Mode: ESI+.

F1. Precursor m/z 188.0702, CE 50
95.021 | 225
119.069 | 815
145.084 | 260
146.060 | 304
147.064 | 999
Reads as siloxane background ion. Confidence 0.95. RT 352 s.

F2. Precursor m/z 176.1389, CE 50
43.018 | 100 (C2H3O+)
57.033 | 111 (C3H5O+)
60.081 | 681 (C3H10N+)
71.049 | 204 (C4H7O+)
75.044 | 120 (C3H7O2+)
85.028 | 999 (C4H5O2+)
117.054 | 441
118.086 | 202 (C5H12NO2+)
Ion formula probably C7H18N3O2+. Confidence 0.57. The spectrum may be mixed. RT 352 s.
Candidates for C7H18N3O2 [M]+, with the chance of each: 0.14 C[N+](C)(C)CC(O)CC(=O)NN (in silico); 0.86 none of these

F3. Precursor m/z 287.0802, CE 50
97.005 | 761 (CH6O3P+)
177.067 | 999 (C7H14O3P+)
180.080 | 589
181.090 | 676
271.086 | 508
Tentatively CCC1(COP(C)(=O)OC)COP(C)(=O)OC1 (C9H20O6P2, [M+H]+). This scan alone may not settle the call. Confidence 0.66. RT 356 s.
Candidates for C9H20O6P2 [M+H]+, with the chance of each: 0.66 CCC1(COP(C)(=O)OC)COP(C)(=O)OC1; 0.34 none of these

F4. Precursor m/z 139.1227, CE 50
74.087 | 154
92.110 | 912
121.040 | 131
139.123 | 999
The ion is C8H15N2+. This scan alone may not settle the call. Some main peaks are unassigned, so the spectrum may be mixed. The spectrum may be mixed. RT 354 s.

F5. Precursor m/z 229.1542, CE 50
58.065 | 110 (C3H8N+)
59.073 | 22
60.081 | 112 (C3H10N+ protonated trimethylamine)
68.049 | 17
70.065 | 566 (C4H8N+ pyrrolinium (proline/pyrrolidine immonium))
96.081 | 16
98.060 | 14
114.054 | 59 (C5H8NO2+)
114.091 | 20
116.071 | 16
124.075 | 45 (C7H10NO+)
142.086 | 469 (C7H12NO2+)
170.081 | 19
229.154 | 999 (C11H21N2O3+ (precursor))
[M]+ of C11H21N2O3, probably Tmap, CC(C(=O)N1CCCC1C(=O)[O-])[N+](C)(C)C. Class: Carboxylic acids and derivatives. Confidence 0.70. RT 351 s.
Candidates for C11H20N2O3 [M]+, with the chance of each: 0.70 Tmap, CC(C(=O)N1CCCC1C(=O)[O-])[N+](C)(C)C; 0.30 none of these

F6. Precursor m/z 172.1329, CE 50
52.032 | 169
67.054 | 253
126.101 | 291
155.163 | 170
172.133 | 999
The ion is C9H18NO2+. RT 356 s.

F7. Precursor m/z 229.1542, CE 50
55.018 | 11
58.065 | 88 (C3H8N+)
59.073 | 24
60.081 | 100 (C3H10N+)
70.065 | 517 (C4H8N+)
96.081 | 16
98.060 | 11
114.055 | 58 (C5H8NO2+)
114.091 | 18
116.071 | 16
124.076 | 44 (C7H10NO+)
142.086 | 437 (C7H12NO2+)
170.081 | 15
229.155 | 999 (C11H21N2O3+ (precursor))
Tentatively Tmap, CC(C(=O)N1CCCC1C(=O)[O-])[N+](C)(C)C (C11H21N2O3, [M]+). Class: Carboxylic acids and derivatives. Confidence 0.70. RT 356 s.
Candidates for C11H20N2O3 [M]+, with the chance of each: 0.70 Tmap, CC(C(=O)N1CCCC1C(=O)[O-])[N+](C)(C)C; 0.30 none of these

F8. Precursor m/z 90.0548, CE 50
44.049 | 999 (C2H6N+)
70.941 | 81
72.081 | 349
90.056 | 82 (C3H8NO2+ (precursor))
Likely formula C3H7NO2 ([M+H]+, ion C3H8NO2+). Confidence 0.83. RT 354 s.
Candidates for C3H7NO2 [M+H]+, with the chance of each: 0.14 Alanine, CC(N)C(=O)O; 0.04 beta-Alanine, NCCC(=O)O; 0.04 Sarcosine, CNCC(=O)O; 0.78 none of these

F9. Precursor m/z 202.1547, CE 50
95.019 | 314
131.896 | 298
144.102 | 999 (C7H14NO2+)
Ion formula probably C9H20N3O2+. Confidence 0.68. RT 352 s.

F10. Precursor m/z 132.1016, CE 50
44.049 | 97 (C2H6N+)
58.065 | 72 (C3H8N+)
59.073 | 89
69.070 | 116 (C5H9+)
86.096 | 999 (C5H12N+)
132.102 | 255 (C6H14NO2+ (precursor))
[M+H]+ of C6H13NO2; probably Leucine, CC(C)CC(N)C(=O)O or a near isomer. Class: Carboxylic acids and derivatives. Confidence 0.81. RT 351 s.
Candidates for C6H13NO2 [M+H]+, with the chance of each: 0.81 Leucine, CC(C)CC(N)C(=O)O; 0.19 none of these

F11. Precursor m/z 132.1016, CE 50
44.049 | 98 (C2H6N+)
58.065 | 23
59.073 | 26
69.070 | 105 (C5H9+)
86.096 | 999 (C5H12N+)
132.102 | 104 (C6H14NO2+ (precursor))
[M+H]+ of C6H13NO2; probably Leucine, CC(C)CC(N)C(=O)O or a near isomer. Confidence 0.82. RT 356 s.
Candidates for C6H13NO2 [M+H]+, with the chance of each: 0.82 Leucine, CC(C)CC(N)C(=O)O; 0.18 none of these

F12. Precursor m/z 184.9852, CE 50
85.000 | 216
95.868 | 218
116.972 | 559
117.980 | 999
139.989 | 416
Reads as inorganic or metal-containing ion. Confidence 0.65. RT 354 s.

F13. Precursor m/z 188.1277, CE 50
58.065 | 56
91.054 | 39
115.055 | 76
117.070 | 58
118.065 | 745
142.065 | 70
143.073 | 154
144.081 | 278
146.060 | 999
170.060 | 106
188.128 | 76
Ion formula probably C9H18NO3+. This scan alone may not settle the call. Some main peaks are unassigned, so the spectrum may be mixed. The spectrum may be mixed. RT 352 s.

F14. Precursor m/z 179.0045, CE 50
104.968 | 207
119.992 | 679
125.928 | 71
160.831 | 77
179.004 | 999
Reads as inorganic or metal-containing ion. This scan alone may not settle the call. Confidence 0.78. RT 354 s.

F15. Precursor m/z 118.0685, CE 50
58.065 | 428 (C3H8N+)
59.073 | 999
Ion formula probably C5H12NS+. Confidence 0.59. The spectrum may be mixed. RT 353 s.

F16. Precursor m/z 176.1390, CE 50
43.018 | 81 (C2H3O+)
45.033 | 55 (C2H5O+)
57.033 | 107 (C3H5O+)
58.065 | 75 (C3H8N+)
59.073 | 49
60.081 | 648 (C3H10N+)
71.049 | 173 (C4H7O+)
75.044 | 112 (C3H7O2+)
85.028 | 999 (C4H5O2+)
89.910 | 30
100.112 | 62 (C6H14N+)
117.054 | 392
118.086 | 833 (C5H12NO2+)
144.102 | 55
Ion formula probably C7H18N3O2+. Confidence 0.57. The spectrum may be mixed. RT 357 s.
Candidates for C7H18N3O2 [M]+, with the chance of each: 0.14 C[N+](C)(C)CC(O)CC(=O)NN (in silico); 0.86 none of these

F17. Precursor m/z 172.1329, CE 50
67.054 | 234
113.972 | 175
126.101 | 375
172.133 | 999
Ion formula probably C9H18NO2+. RT 352 s.

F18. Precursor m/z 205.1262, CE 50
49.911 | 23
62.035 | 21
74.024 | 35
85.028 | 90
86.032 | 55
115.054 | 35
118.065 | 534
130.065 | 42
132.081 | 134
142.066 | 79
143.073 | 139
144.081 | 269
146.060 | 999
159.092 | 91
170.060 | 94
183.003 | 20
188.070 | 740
The ion is C9H18NO4+. What was isolated is the M+1 isotope of that ion. The spectrum may be mixed. RT 354 s.

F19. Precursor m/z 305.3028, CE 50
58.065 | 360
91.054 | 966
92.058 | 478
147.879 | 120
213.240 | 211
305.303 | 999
Benzododecinium, CCCCCCCCCCCC[N+](C)(C)Cc1ccccc1 or a close isomer (C21H38N, [M]+). Class: Benzene and substituted derivatives. What was isolated is the M+1 isotope of that ion. Confidence 0.90. RT 355 s.

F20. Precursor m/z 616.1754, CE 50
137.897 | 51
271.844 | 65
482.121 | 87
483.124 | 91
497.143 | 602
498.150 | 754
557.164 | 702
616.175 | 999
Formula candidates: C24H36NNaO14P+, score 0.28. RT 355 s.

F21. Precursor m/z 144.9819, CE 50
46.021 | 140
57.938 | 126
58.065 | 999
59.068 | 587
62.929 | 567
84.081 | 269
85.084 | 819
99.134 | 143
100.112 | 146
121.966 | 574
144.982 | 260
Reads as inorganic or metal-containing ion. This scan alone may not settle the call. Confidence 0.78. The spectrum may be mixed. RT 352 s.

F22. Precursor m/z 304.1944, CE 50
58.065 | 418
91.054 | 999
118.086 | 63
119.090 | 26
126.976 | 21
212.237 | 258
The ion is C14H27N2O5+. What was isolated is the M+1 isotope of that ion. Confidence 0.97. The spectrum may be mixed. RT 352 s.

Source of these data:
Sample origin: Homo sapiens (uninfected)
Mass spectrometer: Thermo Orbitrap Exploris 240
Material: red blood cells
Time: 8 h
Dose: 41 µM
Health: uninfected
Sample: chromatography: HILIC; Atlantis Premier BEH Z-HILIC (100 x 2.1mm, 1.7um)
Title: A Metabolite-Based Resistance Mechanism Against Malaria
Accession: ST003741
